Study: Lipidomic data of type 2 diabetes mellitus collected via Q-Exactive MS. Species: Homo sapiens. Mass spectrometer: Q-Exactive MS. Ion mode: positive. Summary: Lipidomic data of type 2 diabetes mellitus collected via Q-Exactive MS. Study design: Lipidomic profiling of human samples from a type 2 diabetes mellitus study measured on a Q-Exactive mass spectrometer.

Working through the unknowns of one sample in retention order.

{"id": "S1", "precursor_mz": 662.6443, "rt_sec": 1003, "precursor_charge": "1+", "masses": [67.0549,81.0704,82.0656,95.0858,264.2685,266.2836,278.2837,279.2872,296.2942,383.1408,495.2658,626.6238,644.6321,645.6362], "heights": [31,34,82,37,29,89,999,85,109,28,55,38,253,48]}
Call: The ion is C43H84NO3+.

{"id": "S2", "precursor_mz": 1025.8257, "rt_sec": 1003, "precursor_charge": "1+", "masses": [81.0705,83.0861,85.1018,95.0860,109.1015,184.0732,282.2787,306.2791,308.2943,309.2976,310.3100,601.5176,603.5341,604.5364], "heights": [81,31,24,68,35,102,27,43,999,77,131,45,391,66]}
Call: By mass alone: 95.0860 C7H11+, 81.0705 C6H9+. Formula: undetermined. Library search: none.

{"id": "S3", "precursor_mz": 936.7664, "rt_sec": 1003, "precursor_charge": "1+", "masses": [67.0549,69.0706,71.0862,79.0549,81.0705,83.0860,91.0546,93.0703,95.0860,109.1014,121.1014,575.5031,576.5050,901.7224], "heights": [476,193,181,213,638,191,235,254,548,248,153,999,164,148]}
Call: Tentative composition C59H102NO7+.
Assigned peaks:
  121.1014: C9H13+
  109.1014: C8H13+
  95.0860: C7H11+
  93.0703: C7H9+
  91.0546: C7H7+
  83.0860: C6H11+
  81.0705: C6H9+
  79.0549: C6H7+
  71.0862: C5H11+
  69.0706: C5H9+
  67.0549: C5H7+

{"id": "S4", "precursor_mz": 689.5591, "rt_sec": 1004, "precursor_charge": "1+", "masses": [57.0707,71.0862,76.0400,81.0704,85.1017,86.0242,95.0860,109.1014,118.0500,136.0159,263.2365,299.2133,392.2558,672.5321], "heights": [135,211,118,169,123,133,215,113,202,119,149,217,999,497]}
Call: By mass alone: 118.0500 C4H8NO3+, 109.1014 C8H13+, 95.0860 C7H11+, 86.0242 C3H4NO2+, 85.1017 C6H13+, 81.0704 C6H9+, 76.0400 C2H6NO2+, 71.0862 C5H11+. Tentative formulas, best first: C40H73N4O5+ 0.27. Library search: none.

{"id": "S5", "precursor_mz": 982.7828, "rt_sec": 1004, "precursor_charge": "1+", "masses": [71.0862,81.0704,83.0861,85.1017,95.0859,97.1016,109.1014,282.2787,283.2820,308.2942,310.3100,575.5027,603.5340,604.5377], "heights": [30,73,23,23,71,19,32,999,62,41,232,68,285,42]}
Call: Tentative composition C57H109NO9P+.

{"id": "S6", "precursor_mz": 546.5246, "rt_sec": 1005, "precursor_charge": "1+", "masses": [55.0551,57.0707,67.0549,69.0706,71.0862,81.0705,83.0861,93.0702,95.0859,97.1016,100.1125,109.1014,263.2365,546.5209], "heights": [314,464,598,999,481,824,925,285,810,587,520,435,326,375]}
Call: Tentative formulas, best first: C36H68NO2+ 0.83. If C36H68NO2+: fragments: 109.1014 C8H13+, 100.1125 C6H14N+, 97.1016 C7H13+, 95.0859 C7H11+, 93.0702 C7H9+, 83.0861 C6H11+, 81.0705 C6H9+, 71.0862 C5H11+, 69.0706 C5H9+, 67.0549 C5H7+, 57.0707 C4H9+, 55.0551 C4H7+. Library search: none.

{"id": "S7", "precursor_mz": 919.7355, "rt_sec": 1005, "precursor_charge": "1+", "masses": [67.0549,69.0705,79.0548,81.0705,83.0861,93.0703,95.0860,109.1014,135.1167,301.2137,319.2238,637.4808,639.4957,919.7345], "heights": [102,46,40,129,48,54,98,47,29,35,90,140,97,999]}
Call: Tentative composition C57H100NaO7+.
Assigned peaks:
  919.7345: precursor
  639.4957: C39H68NaO5+
  637.4808: C39H66NaO5+
  135.1167: C10H15+
  109.1014: C8H13+
  95.0860: C7H11+
  93.0703: C7H9+
  83.0861: C6H11+
  81.0705: C6H9+
  79.0548: C6H7+
  69.0705: C5H9+
  67.0549: C5H7+

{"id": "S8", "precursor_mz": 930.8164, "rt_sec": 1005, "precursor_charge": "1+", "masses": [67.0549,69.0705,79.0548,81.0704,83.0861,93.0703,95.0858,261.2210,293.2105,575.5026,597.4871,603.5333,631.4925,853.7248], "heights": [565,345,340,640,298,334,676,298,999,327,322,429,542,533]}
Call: By mass alone: 95.0858 C7H11+, 93.0703 C7H9+, 83.0861 C6H11+, 81.0704 C6H9+, 79.0548 C6H7+, 69.0705 C5H9+, 67.0549 C5H7+. Formula: undetermined. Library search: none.

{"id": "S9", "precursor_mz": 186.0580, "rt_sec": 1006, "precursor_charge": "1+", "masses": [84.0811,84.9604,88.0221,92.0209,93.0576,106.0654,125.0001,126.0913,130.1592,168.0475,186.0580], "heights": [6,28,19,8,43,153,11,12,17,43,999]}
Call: Tentative composition C8H12NO2S+.
Assigned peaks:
  186.0580: precursor
  168.0475: C8H10NOS+ loss of H2O
  126.0913: C7H12NO+ loss of COS
  106.0654: C7H8N+ loss of CH4O2S
  93.0576: C6H7N+•
  88.0221: C3H6NS+ loss of C5H6O2

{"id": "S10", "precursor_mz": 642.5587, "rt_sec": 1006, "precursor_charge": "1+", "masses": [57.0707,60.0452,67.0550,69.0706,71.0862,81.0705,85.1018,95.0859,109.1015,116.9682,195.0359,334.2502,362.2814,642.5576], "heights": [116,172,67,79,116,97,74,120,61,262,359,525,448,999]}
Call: By mass alone: 109.1015 C8H13+, 95.0859 C7H11+, 85.1018 C6H13+, 81.0705 C6H9+, 71.0862 C5H11+, 69.0706 C5H9+. Formula: undetermined. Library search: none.

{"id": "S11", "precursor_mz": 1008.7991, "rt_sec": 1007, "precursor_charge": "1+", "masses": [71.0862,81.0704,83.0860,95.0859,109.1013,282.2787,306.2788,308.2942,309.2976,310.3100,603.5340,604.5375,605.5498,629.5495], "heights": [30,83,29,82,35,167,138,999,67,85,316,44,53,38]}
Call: Tentative composition C59H111NO9P+.

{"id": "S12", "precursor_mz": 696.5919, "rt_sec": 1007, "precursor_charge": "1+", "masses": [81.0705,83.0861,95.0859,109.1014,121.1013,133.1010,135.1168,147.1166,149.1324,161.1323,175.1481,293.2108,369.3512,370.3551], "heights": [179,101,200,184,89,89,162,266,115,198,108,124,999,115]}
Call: Likely formula C45H74O4 ([M+NH4]+, ion C45H78NO4+). Likely class: Steroids and steroid derivatives.
Assigned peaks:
  175.1481: C13H19+
  161.1323: C12H17+
  149.1324: C11H17+
  147.1166: C11H15+
  135.1168: C10H15+
  133.1010: C10H13+
  121.1013: C9H13+
  109.1014: C8H13+
  95.0859: C7H11+
  83.0861: C6H11+
  81.0705: C6H9+

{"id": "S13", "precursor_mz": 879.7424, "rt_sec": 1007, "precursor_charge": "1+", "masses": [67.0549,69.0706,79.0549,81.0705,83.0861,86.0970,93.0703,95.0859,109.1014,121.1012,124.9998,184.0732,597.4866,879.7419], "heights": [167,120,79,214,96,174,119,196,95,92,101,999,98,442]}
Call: By mass alone: 121.1012 C9H13+, 109.1014 C8H13+, 95.0859 C7H11+, 93.0703 C7H9+, 86.0970 C5H12N+, 83.0861 C6H11+, 81.0705 C6H9+, 79.0549 C6H7+, 69.0706 C5H9+, 67.0549 C5H7+. Formula: undetermined. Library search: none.

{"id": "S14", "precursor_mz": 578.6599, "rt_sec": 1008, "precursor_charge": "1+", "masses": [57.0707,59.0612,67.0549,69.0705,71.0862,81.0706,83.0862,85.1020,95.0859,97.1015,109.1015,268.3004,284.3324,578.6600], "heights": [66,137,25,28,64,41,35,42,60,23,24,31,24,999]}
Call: By mass alone: 109.1015 C8H13+, 97.1015 C7H13+, 95.0859 C7H11+, 83.0862 C6H11+, 81.0706 C6H9+, 71.0862 C5H11+, 69.0705 C5H9+, 67.0549 C5H7+. Formula: undetermined. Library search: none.

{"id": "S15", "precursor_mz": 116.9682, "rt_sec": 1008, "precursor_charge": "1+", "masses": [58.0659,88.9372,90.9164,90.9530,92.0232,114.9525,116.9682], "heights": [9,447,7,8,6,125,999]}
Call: Reads as inorganic or metal-containing ion.

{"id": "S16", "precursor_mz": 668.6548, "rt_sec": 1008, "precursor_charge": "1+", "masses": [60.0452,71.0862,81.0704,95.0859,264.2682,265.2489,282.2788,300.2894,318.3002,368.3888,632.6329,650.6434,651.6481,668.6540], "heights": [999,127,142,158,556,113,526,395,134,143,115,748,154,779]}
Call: Likely the lipid Cer 42:0;O3 (C42H85NO4, [M+H]+).

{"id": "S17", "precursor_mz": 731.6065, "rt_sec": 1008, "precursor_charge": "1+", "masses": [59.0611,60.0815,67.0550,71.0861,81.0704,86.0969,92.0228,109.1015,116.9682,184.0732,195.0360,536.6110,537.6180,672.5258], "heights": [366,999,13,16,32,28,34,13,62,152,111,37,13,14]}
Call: Tentative composition C41H84N2O6P+.
Assigned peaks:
  184.0732: C5H15NO4P+
  60.0815: C3H10N+
  59.0611: C2H7N2+

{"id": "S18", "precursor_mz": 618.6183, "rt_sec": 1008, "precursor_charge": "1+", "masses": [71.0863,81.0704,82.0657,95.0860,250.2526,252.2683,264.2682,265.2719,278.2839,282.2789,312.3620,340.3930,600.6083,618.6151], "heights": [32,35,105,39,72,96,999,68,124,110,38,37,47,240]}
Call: The ion is C41H80NO2+.

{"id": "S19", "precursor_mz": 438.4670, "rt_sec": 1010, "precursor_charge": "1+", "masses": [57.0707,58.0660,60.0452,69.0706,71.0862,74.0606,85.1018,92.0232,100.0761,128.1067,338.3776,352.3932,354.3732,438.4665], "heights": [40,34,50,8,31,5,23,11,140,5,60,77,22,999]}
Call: Likely formula C29H59NO ([M+H]+, ion C29H60NO+).
Assigned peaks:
  438.4665: precursor
  354.3732: C23H48NO+ loss of C6H12
  100.0761: C5H10NO+
  85.1018: C6H13+
  71.0862: C5H11+
  69.0706: C5H9+
  60.0452: C2H6NO+
  58.0660: C3H8N+
  57.0707: C4H9+

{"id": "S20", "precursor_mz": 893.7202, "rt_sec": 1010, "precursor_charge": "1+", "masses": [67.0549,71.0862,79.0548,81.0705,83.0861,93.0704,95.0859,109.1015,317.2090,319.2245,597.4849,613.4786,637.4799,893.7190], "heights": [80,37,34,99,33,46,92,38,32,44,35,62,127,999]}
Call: The ion is C55H98NaO7+. Likely class: Glycerolipids.
Assigned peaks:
  893.7190: precursor
  319.2245: C18H32NaO3+
  317.2090: C18H30NaO3+
  109.1015: C8H13+
  95.0859: C7H11+
  93.0704: C7H9+
  83.0861: C6H11+
  81.0705: C6H9+
  79.0548: C6H7+
  71.0862: C5H11+
  67.0549: C5H7+

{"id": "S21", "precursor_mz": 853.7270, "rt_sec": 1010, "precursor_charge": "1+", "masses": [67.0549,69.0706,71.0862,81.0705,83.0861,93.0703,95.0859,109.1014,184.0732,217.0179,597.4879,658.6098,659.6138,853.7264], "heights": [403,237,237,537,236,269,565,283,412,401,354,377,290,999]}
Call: By mass alone: 109.1014 C8H13+, 95.0859 C7H11+, 93.0703 C7H9+, 83.0861 C6H11+, 81.0705 C6H9+, 71.0862 C5H11+, 69.0706 C5H9+, 67.0549 C5H7+. Formula: undetermined. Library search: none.

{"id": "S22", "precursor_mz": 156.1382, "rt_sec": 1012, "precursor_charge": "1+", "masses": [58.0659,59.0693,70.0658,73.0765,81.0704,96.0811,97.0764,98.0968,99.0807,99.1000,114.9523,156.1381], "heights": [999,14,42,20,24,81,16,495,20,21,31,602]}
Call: Tentatively Triacetonamine, CC1(C)CC(=O)CC(C)(C)N1 (C9H17NO, [M+H]+).
Ranked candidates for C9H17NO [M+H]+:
  Triacetonamine, CC1(C)CC(=O)CC(C)(C)N1: 0.66
  something else: 0.34
Assigned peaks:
  156.1381: precursor
  98.0968: C6H12N+ loss of C3H6O
  96.0811: C6H10N+ loss of C3H8O
  70.0658: C4H8N+ loss of C5H10O
  58.0659: C3H8N+ loss of C6H10O

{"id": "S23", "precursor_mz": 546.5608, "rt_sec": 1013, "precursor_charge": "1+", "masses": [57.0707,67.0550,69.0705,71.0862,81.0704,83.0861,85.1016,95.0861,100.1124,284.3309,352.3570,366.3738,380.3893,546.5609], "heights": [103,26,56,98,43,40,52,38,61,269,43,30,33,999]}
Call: Likely formula C37H71NO ([M+H]+, ion C37H72NO+).
Assigned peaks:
  546.5609: precursor
  380.3893: C25H50NO+ loss of C12H22
  366.3738: C24H48NO+ loss of C13H24
  100.1124: C6H14N+
  95.0861: C7H11+
  85.1016: C6H13+
  83.0861: C6H11+
  81.0704: C6H9+
  71.0862: C5H11+
  69.0705: C5H9+
  67.0550: C5H7+
  57.0707: C4H9+

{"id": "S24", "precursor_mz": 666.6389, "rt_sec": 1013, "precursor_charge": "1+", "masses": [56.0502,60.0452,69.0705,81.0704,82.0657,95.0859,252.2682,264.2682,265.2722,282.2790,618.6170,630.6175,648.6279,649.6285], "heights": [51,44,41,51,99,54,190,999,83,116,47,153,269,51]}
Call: Tentatively the lipid Cer 42:1;O3 (C42H83NO4, [M+H]+).

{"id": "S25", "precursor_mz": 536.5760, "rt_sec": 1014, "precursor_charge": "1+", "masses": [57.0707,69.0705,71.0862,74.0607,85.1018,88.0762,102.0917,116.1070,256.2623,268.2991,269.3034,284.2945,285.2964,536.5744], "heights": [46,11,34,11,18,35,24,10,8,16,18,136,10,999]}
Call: By mass alone: 116.1070 C6H14NO+, 102.0917 C5H12NO+, 88.0762 C4H10NO+, 85.1018 C6H13+, 74.0607 C3H8NO+, 71.0862 C5H11+, 69.0705 C5H9+. Formula: undetermined. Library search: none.

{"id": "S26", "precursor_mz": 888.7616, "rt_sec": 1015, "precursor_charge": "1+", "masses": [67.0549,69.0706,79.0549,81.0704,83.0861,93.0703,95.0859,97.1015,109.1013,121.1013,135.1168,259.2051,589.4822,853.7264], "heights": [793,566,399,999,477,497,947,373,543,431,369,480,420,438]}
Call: Tentative composition C55H102NO7+.
Assigned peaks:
  135.1168: C10H15+
  121.1013: C9H13+
  109.1013: C8H13+
  97.1015: C7H13+
  95.0859: C7H11+
  93.0703: C7H9+
  83.0861: C6H11+
  81.0704: C6H9+
  79.0549: C6H7+
  69.0706: C5H9+
  67.0549: C5H7+

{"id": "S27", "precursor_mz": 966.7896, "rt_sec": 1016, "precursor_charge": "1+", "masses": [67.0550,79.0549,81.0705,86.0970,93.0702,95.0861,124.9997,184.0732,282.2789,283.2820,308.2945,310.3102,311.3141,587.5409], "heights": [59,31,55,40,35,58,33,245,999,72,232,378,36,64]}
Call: Tentative composition C57H109NO8P+.

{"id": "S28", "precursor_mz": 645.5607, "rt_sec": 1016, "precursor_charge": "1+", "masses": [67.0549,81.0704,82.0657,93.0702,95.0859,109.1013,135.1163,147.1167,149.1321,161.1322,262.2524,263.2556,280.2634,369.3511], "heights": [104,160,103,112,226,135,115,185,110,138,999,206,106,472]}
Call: Tentative composition C40H78KO3+. Another ion of the same compound would help confirm this.

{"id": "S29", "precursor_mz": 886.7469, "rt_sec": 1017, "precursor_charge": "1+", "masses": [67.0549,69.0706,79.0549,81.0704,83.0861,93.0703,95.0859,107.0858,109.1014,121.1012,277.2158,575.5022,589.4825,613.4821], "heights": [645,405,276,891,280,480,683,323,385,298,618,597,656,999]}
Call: Tentative composition C55H100NO7+.
Assigned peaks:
  589.4825: C37H65O5+
  121.1012: C9H13+
  109.1014: C8H13+
  107.0858: C8H11+
  95.0859: C7H11+
  93.0703: C7H9+
  83.0861: C6H11+
  81.0704: C6H9+
  79.0549: C6H7+
  69.0706: C5H9+
  67.0549: C5H7+
